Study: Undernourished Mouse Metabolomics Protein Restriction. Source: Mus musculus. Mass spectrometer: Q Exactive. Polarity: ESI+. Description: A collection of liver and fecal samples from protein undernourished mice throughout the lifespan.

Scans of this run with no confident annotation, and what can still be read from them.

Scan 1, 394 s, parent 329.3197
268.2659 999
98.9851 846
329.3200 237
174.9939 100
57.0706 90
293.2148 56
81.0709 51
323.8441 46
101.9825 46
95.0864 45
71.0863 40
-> Tentatively N,N-dimethyl-3-(tetradecanoylamino)propan-1-amine oxide, CCCCCCCCCCCCCC(=O)NCCC[N+](C)(C)[O-] or a related isomer (C19H40N2O2, [M+H]+). A better scan would help confirm this.
Peaks: 329.3200 precursor; 268.2659 C17H34NO+ (loss of C2H7NO); 95.0864 C7H11+; 81.0709 C6H9+; 71.0863 C5H11+; 57.0706 C4H9+
Chance of each structure for C19H40N2O2 [M+H]+: N,N-dimethyl-3-(tetradecanoylamino)propan-1-amine oxide, CCCCCCCCCCCCCC(=O)NCCC[N+](C)(C)[O-] (0.61); something else (0.39)

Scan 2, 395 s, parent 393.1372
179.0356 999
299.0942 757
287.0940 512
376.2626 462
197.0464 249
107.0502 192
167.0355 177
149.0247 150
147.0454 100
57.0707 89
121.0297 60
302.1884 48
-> Tentatively methylphelligrin A, COc1cc2c(c(O)c1Cc1ccccc1O)C(=O)CC(c1ccc(O)cc1)O2 or a related isomer (C23H20O6, [M+H]+). Likely class: Diarylheptanoids.
Peaks: 299.0942 C17H15O5+ (loss of C6H6O); 287.0940 C16H15O5+; 197.0464 C9H9O5+; 179.0356 C9H7O4+; 167.0355 C8H7O4+; 149.0247 C8H5O3+; 147.0454 C9H7O2+; 121.0297 C7H5O2+; 107.0502 C7H7O+; 57.0707 C4H9+
Chance of each structure for C23H20O6 [M+H]+: COc1cc(O)c(Cc2ccccc2O)c(O)c1C(=O)C=Cc1ccc(O)cc1 (0.16); Methylphelligrin B, COc1cc(O)c2c(c1Cc1ccccc1O)OC(c1ccc(O)cc1)CC2=O (0.12); methylphelligrin A, COc1cc2c(c(O)c1Cc1ccccc1O)C(=O)CC(c1ccc(O)cc1)O2 (0.07); COc1cc(O)c(Cc2ccccc2O)c2c1C(=O)CC(c1ccc(O)cc1)O2 (in silico) (0.04); something else (0.61)

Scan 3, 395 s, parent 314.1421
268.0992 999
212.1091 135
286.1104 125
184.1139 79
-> [M+H]+ of C18H19NO4, probably Coumarin 314, CCOC(=O)c1cc2cc3c4c(c2oc1=O)CCCN4CCC3. A better scan would help confirm this.
Peaks: 286.1104 C16H16NO4+ (loss of C2H4); 268.0992 C16H14NO3+ (loss of C2H6O); 212.1091 C14H14NO+; 184.1139 C13H14N+
Chance of each structure for C18H19NO4 [M+H]+: Coumarin 314, CCOC(=O)c1cc2cc3c4c(c2oc1=O)CCCN4CCC3 (0.77); something else (0.23)

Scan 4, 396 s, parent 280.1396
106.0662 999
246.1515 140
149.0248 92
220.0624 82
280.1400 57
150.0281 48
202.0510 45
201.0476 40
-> Losses from the precursor: H2S to 246.1515. Ranked ion formulas (unconfirmed): C11H22NO7+ (score 0.45, explains 43%).

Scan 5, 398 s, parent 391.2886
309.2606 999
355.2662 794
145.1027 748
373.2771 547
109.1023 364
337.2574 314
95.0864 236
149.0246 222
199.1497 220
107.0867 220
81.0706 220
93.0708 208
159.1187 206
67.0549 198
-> Ion C24H39O4+, likely [M+H]+ of C24H38O4; structure open. A better scan would help confirm this.
Peaks: 373.2771 C24H37O3+ (loss of H2O); 355.2662 C24H35O2+ (loss of 2 H2O); 337.2574 C24H33O+ (loss of 3 H2O); 309.2606 C23H33+ (loss of CH6O4); 199.1497 C15H19+; 159.1187 C12H15+; 149.0246 C8H5O3+; 145.1027 C11H13+; 109.1023 C8H13+; 107.0867 C8H11+; 95.0864 C7H11+; 93.0708 C7H9+; 81.0706 C6H9+; 67.0549 C5H7+
Chance of each structure for C24H38O4 [M+H]+: Apocholic acid, CC(CCC(=O)O)C1CCC2=C3CCC4CC(O)CCC4(C)C3CC(O)C21C (0.30); CC(CCC(=O)O)C1CCC2C3CCC4CCCCC4(C)C3C(=O)C(O)C12C (0.07); 3beta-Hydroxy-11-oxo-5beta-cholan-24-oic Acid, CC(CCC(=O)O)C1CCC2C3CCC4CC(O)CCC4(C)C3C(=O)CC12C (0.05); 3a,7k-chenodeoxy-cholic-acid, CC(CCC(=O)O)C1CCC2C3C(=O)CC4CC(O)CCC4(C)C3CCC12C (0.04); something else (0.54)

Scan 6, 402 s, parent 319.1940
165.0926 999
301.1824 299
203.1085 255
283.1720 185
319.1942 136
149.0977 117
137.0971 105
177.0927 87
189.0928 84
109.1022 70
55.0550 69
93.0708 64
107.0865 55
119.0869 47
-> Ion C19H27O4+, likely [M+H]+ of C19H26O4; structure open.
Peaks: 319.1942 precursor; 301.1824 C19H25O3+ (loss of H2O); 283.1720 C19H23O2+ (loss of 2 H2O); 203.1085 C13H15O2+; 189.0928 C12H13O2+; 177.0927 C11H13O2+; 165.0926 C10H13O2+; 149.0977 C10H13O+; 137.0971 C9H13O+; 119.0869 C9H11+; 109.1022 C8H13+; 107.0865 C8H11+; 93.0708 C7H9+; 55.0550 C4H7+
Chance of each structure for C19H26O4 [M+H]+: Cc1c(C)c2c(c(C)c1O)C=CC(C)(CCCC(C)C(=O)O)O2 (in silico) (0.12); something else (0.88)

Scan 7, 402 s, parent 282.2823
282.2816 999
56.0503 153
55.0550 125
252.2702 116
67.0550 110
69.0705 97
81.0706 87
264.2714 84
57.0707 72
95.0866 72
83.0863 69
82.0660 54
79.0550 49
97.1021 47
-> Composition C18H36NO+; not identified further. A better scan would help confirm this.
Peaks: 282.2816 precursor; 264.2714 C18H34N+ (loss of H2O); 252.2702 C17H34N+ (loss of CH2O); 97.1021 C7H13+; 95.0866 C7H11+; 83.0863 C6H11+; 82.0660 C5H8N+; 81.0706 C6H9+; 79.0550 C6H7+; 69.0705 C5H9+; 67.0550 C5H7+; 57.0707 C4H9+; 56.0503 C3H6N+; 55.0550 C4H7+

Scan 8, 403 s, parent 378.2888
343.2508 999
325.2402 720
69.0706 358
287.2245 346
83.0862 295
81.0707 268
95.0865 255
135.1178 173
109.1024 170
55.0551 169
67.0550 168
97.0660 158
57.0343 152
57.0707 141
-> A weak lead: MG 16:1;O2, C19H36O6, [M+NH4]+.
Peaks: 343.2508 C19H35O5+ (loss of H2O + NH3); 325.2402 C19H33O4+ (loss of 2 H2O + NH3); 287.2245 C16H31O4+ (loss of C3H9NO2); 135.1178 C10H15+; 109.1024 C8H13+; 97.0660 C6H9O+; 95.0865 C7H11+; 83.0862 C6H11+; 81.0707 C6H9+; 69.0706 C5H9+; 67.0550 C5H7+; 57.0707 C4H9+; 57.0343 C3H5O+; 55.0551 C4H7+

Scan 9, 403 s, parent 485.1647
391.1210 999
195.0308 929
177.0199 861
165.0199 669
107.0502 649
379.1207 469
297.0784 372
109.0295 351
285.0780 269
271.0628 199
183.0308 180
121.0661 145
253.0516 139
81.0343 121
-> Ion C29H25O7+, likely [M+H]+ of C29H24O7; structure open. Likely class: Diarylheptanoids. A better scan would help confirm this.
Peaks: 391.1210 C23H19O6+ (loss of C6H6O); 379.1207 C22H19O6+; 297.0784 C17H13O5+; 285.0780 C16H13O5+; 271.0628 C15H11O5+; 253.0516 C15H9O4+; 195.0308 C9H7O5+; 183.0308 C8H7O5+; 177.0199 C9H5O4+; 165.0199 C8H5O4+; 121.0661 C8H9O+; 109.0295 C6H5O2+; 107.0502 C7H7O+; 81.0343 C5H5O+

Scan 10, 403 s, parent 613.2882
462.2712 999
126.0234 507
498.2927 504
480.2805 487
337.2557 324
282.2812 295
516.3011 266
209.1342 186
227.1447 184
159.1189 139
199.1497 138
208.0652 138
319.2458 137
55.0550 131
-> Tentatively 3-Sulfocholyltaurine, CC(CCC(=O)NCCS(=O)(=O)O)C1CCC2C3C(O)CC4CC(OS(=O)(=O)O)CCC4(C)C3CC(O)C12C or a related isomer (C26H45NO10S2, [M+NH4]+). Likely class: Steroids and steroid derivatives.
Peaks: 516.3011 C26H46NO7S+ (loss of H3NO3S); 498.2927 C23H48NO6S2+; 282.2812 C18H36NO+; 208.0652 C7H14NO4S+; 199.1497 C15H19+; 126.0234 C2H8NO3S+; 55.0550 C4H7+
Chance of each structure for C26H45NO10S2 [M+NH4]+: 3-Sulfocholyltaurine, CC(CCC(=O)NCCS(=O)(=O)O)C1CCC2C3C(O)CC4CC(OS(=O)(=O)O)CCC4(C)C3CC(O)C12C (0.26); CC(CCC(=O)NCCS(=O)(=O)O)C1CCC2C3C(OS(=O)(=O)O)CC4CC(O)CCC4(C)C3CC(O)C12C (0.16); something else (0.58)

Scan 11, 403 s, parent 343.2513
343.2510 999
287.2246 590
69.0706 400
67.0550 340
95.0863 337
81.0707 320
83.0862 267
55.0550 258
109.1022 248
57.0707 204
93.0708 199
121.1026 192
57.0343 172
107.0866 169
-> Ion C19H35O5+, likely [M+H]+ of C19H34O5; structure open.
Peaks: 343.2510 precursor; 287.2246 C16H31O4+ (loss of C3H4O); 121.1026 C9H13+; 109.1022 C8H13+; 107.0866 C8H11+; 95.0863 C7H11+; 93.0708 C7H9+; 83.0862 C6H11+; 81.0707 C6H9+; 69.0706 C5H9+; 67.0550 C5H7+; 57.0707 C4H9+; 57.0343 C3H5O+; 55.0550 C4H7+

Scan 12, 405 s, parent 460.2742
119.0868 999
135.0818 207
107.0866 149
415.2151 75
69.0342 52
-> Best ion formula, uncertain: C26H38NO6+. A better scan would help confirm this.
Peaks: 415.2151 C24H31O6+ (loss of C2H7N); 135.0818 C9H11O+; 119.0868 C9H11+; 107.0866 C8H11+; 69.0342 C4H5O+

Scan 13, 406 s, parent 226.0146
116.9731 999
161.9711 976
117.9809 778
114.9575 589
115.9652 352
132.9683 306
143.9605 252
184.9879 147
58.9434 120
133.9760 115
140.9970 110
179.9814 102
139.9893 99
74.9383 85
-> Reads as inorganic or metal-containing ion.

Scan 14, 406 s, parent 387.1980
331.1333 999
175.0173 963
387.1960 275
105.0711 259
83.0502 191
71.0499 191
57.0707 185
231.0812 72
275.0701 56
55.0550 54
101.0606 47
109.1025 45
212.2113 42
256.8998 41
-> Losses from the precursor: C4H8 to 331.1333. By mass alone: 57.0707 C4H9+, 55.0550 C4H7+. Ranked ion formulas (unconfirmed): C26H27O3+ (score 0.48, explains 81%).

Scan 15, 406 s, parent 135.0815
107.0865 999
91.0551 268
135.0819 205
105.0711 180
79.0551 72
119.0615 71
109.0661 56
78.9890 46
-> Ion C9H11O+, likely [M+H]+ of C9H10O; structure open. A better scan would help confirm this.
Peaks: 135.0819 precursor; 109.0661 C7H9O+ (loss of C2H2); 107.0865 C8H11+ (loss of CO); 105.0711 C8H9+ (loss of CH2O); 91.0551 C7H7+ (loss of C2H4O); 79.0551 C6H7+ (loss of C3H4O)
Chance of each structure for C9H10O [M+H]+: 3,4-Dimethylbenzaldehyde, Cc1ccc(C=O)cc1C (0.12); 2,4-Dimethylbenzaldehyde, Cc1ccc(C=O)c(C)c1 (0.06); 3,5-Dimethylbenzaldehyde, Cc1cc(C)cc(C=O)c1 (0.04); something else (0.78)
